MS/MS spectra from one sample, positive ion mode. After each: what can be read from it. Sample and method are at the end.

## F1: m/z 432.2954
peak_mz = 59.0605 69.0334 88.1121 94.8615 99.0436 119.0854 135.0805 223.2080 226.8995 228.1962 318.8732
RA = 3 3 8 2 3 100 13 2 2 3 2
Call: Formula candidates: C22H42NO7+ (score 0.83, explains 67%). If C22H42NO7+: peaks explained: 135.0805 C9H11O+, 119.0854 C9H11+. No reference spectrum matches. The spectrum may be mixed. Retention time: 1.6 min. Collision energy 30.

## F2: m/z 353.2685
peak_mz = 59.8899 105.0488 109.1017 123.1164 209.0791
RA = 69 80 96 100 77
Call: Tentative composition C21H37O4+. This scan alone may not settle the call. The spectrum may be mixed. Retention time: 1.6 min. Collision energy 30.

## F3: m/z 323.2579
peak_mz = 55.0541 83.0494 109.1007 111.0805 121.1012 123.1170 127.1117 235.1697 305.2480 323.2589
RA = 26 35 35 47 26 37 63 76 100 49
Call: Composition C20H35O3+; not identified further. Confidence 1.00. Retention time: 1.6 min. Collision energy 30.
Peak formulas, by exact mass: 55.0541 = C4H7+; 83.0494 = C5H7O+; 109.1007 = C8H13+; 111.0805 = C7H11O+; 121.1012 = C9H13+; 123.1170 = C9H15+; 127.1117 = C8H15O+; 235.1697 = C15H23O2+; 323.2589 = C20H35O3+ (precursor)

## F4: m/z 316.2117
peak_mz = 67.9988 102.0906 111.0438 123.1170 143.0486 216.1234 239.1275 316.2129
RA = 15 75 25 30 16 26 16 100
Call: Tentatively COC(=O)CCC(=O)OCCN1C(C)(C)CC(O)CC1(C)C (C16H29NO5, [M+H]+). Confidence 0.53. Retention time: 1.6 min. Collision energy 30.
Peak formulas, by exact mass: 102.0906 = C5H12NO+; 111.0438 = C6H7O2+; 123.1170 = C9H15+; 143.0486 = C10H7O+; 216.1234 = C10H18NO4+; 239.1275 = C13H19O4+; 316.2129 = C16H30NO5+ (precursor)
Ranked candidates for C16H29NO5 [M+H]+: 53% COC(=O)CCC(=O)OCCN1C(C)(C)CC(O)CC1(C)C; 47% other

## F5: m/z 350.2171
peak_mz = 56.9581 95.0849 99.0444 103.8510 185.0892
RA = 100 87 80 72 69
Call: Tentative composition C16H32NO7+. Another ion of the same compound would help confirm this. Much of the strong signal is not assigned to this ion. Retention time: 1.6 min. Collision energy 30.

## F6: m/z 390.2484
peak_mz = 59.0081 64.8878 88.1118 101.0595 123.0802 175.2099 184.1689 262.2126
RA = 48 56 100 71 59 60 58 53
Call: Tentative composition C19H36NO7+. This scan alone may not settle the call. Confidence 0.86. The spectrum may be mixed. Retention time: 1.6 min. Collision energy 30.
Peak formulas, by exact mass: 88.1118 = C5H14N+; 101.0595 = C5H9O2+; 123.0802 = C8H11O+; 184.1689 = C11H22NO+

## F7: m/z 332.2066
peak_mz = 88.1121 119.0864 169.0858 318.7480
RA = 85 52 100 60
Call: Tentative composition C16H30NO6+. This scan alone may not settle the call. Confidence 0.83. Retention time: 1.6 min. Collision energy 30.
Peak formulas, by exact mass: 88.1121 = C5H14N+; 169.0858 = C9H13O3+

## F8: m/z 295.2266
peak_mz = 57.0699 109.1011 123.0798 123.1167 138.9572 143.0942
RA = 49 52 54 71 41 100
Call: Tentative composition C18H31O3+. Confidence 0.71. The spectrum may be mixed. Retention time: 1.6 min. Collision energy 30.
Peak formulas, by exact mass: 57.0699 = C4H9+; 109.1011 = C8H13+; 123.0798 = C8H11O+; 123.1167 = C9H15+

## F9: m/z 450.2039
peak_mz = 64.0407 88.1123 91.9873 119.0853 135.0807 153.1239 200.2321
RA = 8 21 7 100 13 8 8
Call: Small ions: 119.0853 C9H11+, 88.1123 C5H14N+. Formula candidates: C23H33NO6P+ (score 0.30, explains 62%); C24H33ClNO5+ (score 0.11, explains 62%). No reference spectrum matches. The spectrum may be mixed. Retention time: 1.7 min. Collision energy 30.

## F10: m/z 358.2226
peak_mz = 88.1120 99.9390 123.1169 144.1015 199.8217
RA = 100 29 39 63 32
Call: Tentative composition C18H32NO6+. This scan alone may not settle the call. Confidence 0.83. The spectrum may be mixed. Retention time: 1.7 min. Collision energy 30.
Peak formulas, by exact mass: 88.1120 = C5H14N+; 123.1169 = C9H15+; 144.1015 = C7H14NO2+

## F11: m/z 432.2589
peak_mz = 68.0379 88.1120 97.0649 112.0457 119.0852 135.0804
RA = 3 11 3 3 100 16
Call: Small ions: 135.0804 C9H11O+, 119.0852 C9H11+, 88.1120 C5H14N+. Formula: undetermined. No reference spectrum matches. The spectrum may be mixed. Retention time: 1.7 min. Collision energy 30.

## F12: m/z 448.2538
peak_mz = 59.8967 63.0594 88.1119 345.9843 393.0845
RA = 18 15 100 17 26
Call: Tentative composition C21H38NO9+. Another ion of the same compound would help confirm this. Confidence 0.77. The spectrum may be mixed. Retention time: 1.7 min. Collision energy 30.
Peak formulas, by exact mass: 88.1119 = C5H14N+

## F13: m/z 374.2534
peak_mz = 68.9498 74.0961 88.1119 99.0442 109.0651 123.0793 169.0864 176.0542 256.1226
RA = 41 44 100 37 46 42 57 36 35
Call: Tentative composition C19H36NO6+. This scan alone may not settle the call. Confidence 0.69. The spectrum may be mixed. Retention time: 1.7 min. Collision energy 30.
Peak formulas, by exact mass: 74.0961 = C4H12N+; 88.1119 = C5H14N+; 99.0442 = C5H7O2+; 109.0651 = C7H9O+; 123.0793 = C8H11O+; 169.0864 = C9H13O3+; 176.0542 = C6H10NO5+

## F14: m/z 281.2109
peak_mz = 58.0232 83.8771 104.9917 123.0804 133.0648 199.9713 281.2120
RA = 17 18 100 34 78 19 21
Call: Composition C17H29O3+; not identified further. This scan alone may not settle the call. The spectrum may be mixed. Retention time: 1.7 min. Collision energy 30.

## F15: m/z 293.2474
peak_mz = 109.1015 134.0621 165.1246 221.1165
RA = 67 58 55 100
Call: Tentative composition C19H33O2+. This scan alone may not settle the call. Much of the strong signal is not assigned to this ion. The spectrum may be mixed. Retention time: 1.7 min. Collision energy 30.

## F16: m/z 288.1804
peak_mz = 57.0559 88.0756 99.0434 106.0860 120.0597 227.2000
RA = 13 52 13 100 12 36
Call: Composition C14H26NO5+; not identified further. This scan alone may not settle the call. Confidence 0.94. The spectrum may be mixed. Retention time: 1.7 min. Collision energy 30.
Peak formulas, by exact mass: 88.0756 = C4H10NO+; 99.0434 = C5H7O2+; 106.0860 = C4H12NO2+

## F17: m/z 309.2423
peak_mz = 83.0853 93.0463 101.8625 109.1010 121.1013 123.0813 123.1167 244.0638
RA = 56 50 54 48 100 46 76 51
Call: Tentative composition C19H33O3+. Confidence 0.65. The spectrum may be mixed. Retention time: 1.7 min. Collision energy 30.
Peak formulas, by exact mass: 83.0853 = C6H11+; 109.1010 = C8H13+; 121.1013 = C9H13+; 123.1167 = C9H15+
Ranked candidates for C19H32O3 [M+H]+: 16% 3-pentadec-1-enyloxolane-2,5-dione, CCCCCCCCCCCCCC=CC1CC(=O)OC1=O; 84% other

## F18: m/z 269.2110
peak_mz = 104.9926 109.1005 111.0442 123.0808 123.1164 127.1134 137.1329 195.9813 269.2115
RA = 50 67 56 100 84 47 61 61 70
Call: Tentative composition C16H29O3+. Confidence 0.79. The spectrum may be mixed. Retention time: 1.7 min. Collision energy 30.
Peak formulas, by exact mass: 109.1005 = C8H13+; 111.0442 = C6H7O2+; 123.0808 = C8H11O+; 123.1164 = C9H15+; 137.1329 = C10H17+; 269.2115 = C16H29O3+ (precursor)

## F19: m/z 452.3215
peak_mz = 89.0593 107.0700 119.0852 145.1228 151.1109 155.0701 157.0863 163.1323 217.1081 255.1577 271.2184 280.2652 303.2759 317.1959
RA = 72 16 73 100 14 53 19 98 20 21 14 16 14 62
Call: Tentatively Bis[2-(2-butoxyethoxy)ethyl] hexandioate, CCCCOCCOCCOC(=O)CCCCC(=O)OCCOCCOCCCC (C22H42O8, [M+NH4]+). Confidence 0.66. The spectrum may be mixed. Retention time: 1.7 min. Collision energy 30.
Peak formulas, by exact mass: 89.0593 = C4H9O2+; 107.0700 = C4H11O3+; 119.0852 = C9H11+; 145.1228 = C8H17O2+; 151.1109 = C10H15O+; 155.0701 = C8H11O3+; 157.0863 = C8H13O3+; 163.1323 = C8H19O3+
Ranked candidates for C22H42O8 [M+NH4]+: 66% Bis[2-(2-butoxyethoxy)ethyl] hexandioate, CCCCOCCOCCOC(=O)CCCCC(=O)OCCOCCOCCCC; 3% bis[2-(2-butoxyethoxy)ethyl] 2-propylpropanedioate, CCCCOCCOCCOC(=O)C(CCC)C(=O)OCCOCCOCCCC; 31% other

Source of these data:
Instrument: Thermo Orbitrap ID-X Tribrid
This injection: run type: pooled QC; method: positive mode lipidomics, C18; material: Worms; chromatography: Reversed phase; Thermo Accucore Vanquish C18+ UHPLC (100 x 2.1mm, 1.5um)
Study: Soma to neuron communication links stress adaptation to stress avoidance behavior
